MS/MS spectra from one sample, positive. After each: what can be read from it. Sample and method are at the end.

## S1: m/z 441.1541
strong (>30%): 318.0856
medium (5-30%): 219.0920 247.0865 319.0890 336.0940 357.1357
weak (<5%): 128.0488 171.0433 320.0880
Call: Likely formula C25H20N4O4 ([M+H]+, ion C25H21N4O4+). (p = 0.80). Retention time: 7.7 min.
Candidates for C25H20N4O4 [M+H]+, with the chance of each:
- COc1ccccc1NC(=O)c1cc2ccccc2c(N=Nc2ccc(C(N)=O)cc2)c1O 35%
- other 65%
Peaks:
- m/z 128.0488 C9H6N+
- m/z 171.0433 C11H7O2+
- m/z 219.0920 C15H11N2+
- m/z 247.0865 C16H11N2O+
- m/z 318.0856 C18H12N3O3+
- m/z 336.0940 C18H14N3O4+
- m/z 357.1357 C21H17N4O2+ (loss of C4H4O2)

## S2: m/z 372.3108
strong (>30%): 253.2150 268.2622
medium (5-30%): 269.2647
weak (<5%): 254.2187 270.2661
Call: Best ion formula, uncertain: C21H42NO4+. (p = 0.60). Retention time: 7.0 min.
Peaks:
- m/z 253.2150 C16H29O2+
- m/z 268.2622 C17H34NO+

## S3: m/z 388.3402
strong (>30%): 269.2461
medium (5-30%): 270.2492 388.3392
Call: Likely formula C22H46NO4 ([M]+, ion C22H46NO4+). (p = 0.73). Retention time: 7.7 min.
Candidates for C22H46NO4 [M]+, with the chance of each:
- CCCCCCCCCCCCCCC(=O)OCC[N+](C)(CCO)CCO (in silico) 14%
- CCCCCCCCCCCCCC(=O)OCCC[N+](C)(CCO)CCO (in silico) 3%
- other 83%
Peaks:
- m/z 269.2461 C17H33O2+
- m/z 388.3392 precursor

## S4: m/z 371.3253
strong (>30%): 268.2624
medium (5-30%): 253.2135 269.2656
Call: Best ion formula, uncertain: C21H43N2O3+. (p = 0.73). Retention time: 7.0 min.
Peaks:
- m/z 253.2135 C16H29O2+
- m/z 268.2624 C17H34NO+

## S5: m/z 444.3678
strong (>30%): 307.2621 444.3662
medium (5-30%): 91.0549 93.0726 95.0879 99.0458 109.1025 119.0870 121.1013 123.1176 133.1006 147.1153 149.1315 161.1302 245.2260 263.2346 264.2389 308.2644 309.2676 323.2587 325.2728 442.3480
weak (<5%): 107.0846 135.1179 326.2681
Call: Fragments with one fitting formula: 123.1176 C9H15+, 109.1025 C8H13+, 99.0458 C5H7O2+. Retention time: 6.9 min.

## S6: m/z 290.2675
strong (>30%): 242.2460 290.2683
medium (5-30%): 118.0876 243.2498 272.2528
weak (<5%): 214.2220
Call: Likely formula C16H35NO3 ([M+H]+, ion C16H36NO3+). (p = 0.80). Retention time: 6.5 min.
Candidates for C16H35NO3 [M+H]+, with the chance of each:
- N,N-bis(2-hydroxyethyl)dodecan-1-amine oxide, CCCCCCCCCCCC[N+]([O-])(CCO)CCO 46%
- other 54%
Peaks:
- m/z 118.0876 C5H12NO2+
- m/z 242.2460 C15H32NO+ (loss of CH4O2)
- m/z 290.2683 precursor

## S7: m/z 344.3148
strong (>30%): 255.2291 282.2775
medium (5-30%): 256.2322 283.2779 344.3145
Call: Best ion formula, uncertain: C20H42NO3+. (p = 0.74). Retention time: 7.6 min.
Peaks:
- m/z 255.2291 C16H31O2+ (loss of C4H11NO)
- m/z 282.2775 C18H36NO+ (loss of C2H6O2)
- m/z 344.3145 precursor

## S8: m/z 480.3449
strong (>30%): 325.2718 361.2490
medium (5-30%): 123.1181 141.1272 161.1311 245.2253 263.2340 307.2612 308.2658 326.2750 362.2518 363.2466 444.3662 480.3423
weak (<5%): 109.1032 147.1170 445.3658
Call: Precursor loses HCl to 444.3662. Fragments with one fitting formula: 123.1181 C9H15+. Tentative formulas, best first: C24H51NO6P+ (score 0.30, explains 81%). Retention time: 7.3 min.

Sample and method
Study organism: Homo sapiens
Mass spectrometer: maXis
Health: no asthma
Material: child mattress dust
Title: Mattress Dust
